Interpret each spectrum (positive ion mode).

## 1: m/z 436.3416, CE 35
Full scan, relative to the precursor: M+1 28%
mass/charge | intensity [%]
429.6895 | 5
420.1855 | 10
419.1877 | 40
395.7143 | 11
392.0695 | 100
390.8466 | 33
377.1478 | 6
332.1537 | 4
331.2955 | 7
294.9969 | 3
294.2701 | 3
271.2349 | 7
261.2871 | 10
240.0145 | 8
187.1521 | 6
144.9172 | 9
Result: Best ion formula, uncertain: C26H46NO4+. Much of the strong signal is not assigned to this ion. tR 625 s.

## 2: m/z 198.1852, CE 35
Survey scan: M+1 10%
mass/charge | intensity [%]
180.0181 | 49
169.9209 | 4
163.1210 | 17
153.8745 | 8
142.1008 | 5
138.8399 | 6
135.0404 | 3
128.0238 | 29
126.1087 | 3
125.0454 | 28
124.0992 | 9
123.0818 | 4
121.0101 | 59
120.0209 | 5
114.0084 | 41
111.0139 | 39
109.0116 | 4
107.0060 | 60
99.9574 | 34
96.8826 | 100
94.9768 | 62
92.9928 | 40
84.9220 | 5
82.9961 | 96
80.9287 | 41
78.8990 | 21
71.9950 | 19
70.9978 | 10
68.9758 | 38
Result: Best ion formula, uncertain: C12H24NO+. Much of the strong signal is not assigned to this ion. tR 615 s.

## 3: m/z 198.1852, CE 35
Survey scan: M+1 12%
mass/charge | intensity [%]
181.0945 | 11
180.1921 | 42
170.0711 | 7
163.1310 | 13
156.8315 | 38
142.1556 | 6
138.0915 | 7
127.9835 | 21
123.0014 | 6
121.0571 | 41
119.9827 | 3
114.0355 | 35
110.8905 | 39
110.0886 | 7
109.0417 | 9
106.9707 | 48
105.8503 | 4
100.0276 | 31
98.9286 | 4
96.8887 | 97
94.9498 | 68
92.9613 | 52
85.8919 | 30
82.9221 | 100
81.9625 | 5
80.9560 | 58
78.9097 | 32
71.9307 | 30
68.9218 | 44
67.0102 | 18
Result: Best ion formula, uncertain: C12H24NO+. Much of the strong signal is not assigned to this ion. tR 645 s.

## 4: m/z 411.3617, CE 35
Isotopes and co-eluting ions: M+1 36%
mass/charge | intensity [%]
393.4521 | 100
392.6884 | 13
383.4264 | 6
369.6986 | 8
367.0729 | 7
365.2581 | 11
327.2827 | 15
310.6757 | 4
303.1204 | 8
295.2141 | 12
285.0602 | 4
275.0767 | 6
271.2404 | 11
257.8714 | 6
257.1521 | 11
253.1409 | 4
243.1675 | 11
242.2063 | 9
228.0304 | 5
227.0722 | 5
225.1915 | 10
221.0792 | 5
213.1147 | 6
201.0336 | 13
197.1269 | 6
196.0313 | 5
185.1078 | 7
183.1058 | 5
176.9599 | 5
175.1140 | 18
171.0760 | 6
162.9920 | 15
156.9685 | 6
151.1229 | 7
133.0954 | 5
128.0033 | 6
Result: No confident match or formula. tR 615 s.

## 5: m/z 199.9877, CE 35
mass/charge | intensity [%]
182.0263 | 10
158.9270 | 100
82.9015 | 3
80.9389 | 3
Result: Reads as inorganic or metal-containing ion. Estimated probability 0.65. tR 618 s.

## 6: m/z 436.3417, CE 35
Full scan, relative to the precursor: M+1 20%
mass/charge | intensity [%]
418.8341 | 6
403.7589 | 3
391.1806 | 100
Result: Best ion formula, uncertain: C26H46NO4+. Much of the strong signal is not assigned to this ion. tR 608 s.

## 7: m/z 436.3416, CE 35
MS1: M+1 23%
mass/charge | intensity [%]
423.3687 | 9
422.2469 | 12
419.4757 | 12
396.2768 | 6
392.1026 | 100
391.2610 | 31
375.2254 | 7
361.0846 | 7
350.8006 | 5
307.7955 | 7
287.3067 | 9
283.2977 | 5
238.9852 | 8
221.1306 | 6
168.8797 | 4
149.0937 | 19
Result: Best ion formula, uncertain: C26H46NO4+. Much of the strong signal is not assigned to this ion. tR 654 s.

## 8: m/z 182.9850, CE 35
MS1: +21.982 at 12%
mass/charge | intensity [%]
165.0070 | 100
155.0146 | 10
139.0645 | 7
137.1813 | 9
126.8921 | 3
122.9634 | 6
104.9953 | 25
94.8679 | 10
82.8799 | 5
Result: Reads as inorganic or metal-containing ion. This scan alone may not settle the call. Estimated probability 0.78. tR 642 s.

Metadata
Instrument: LTQ-FT (Thermo Fisher Scientific)
Sample: blank or medium control
Study: LC-MS analysis of parsley
Accession: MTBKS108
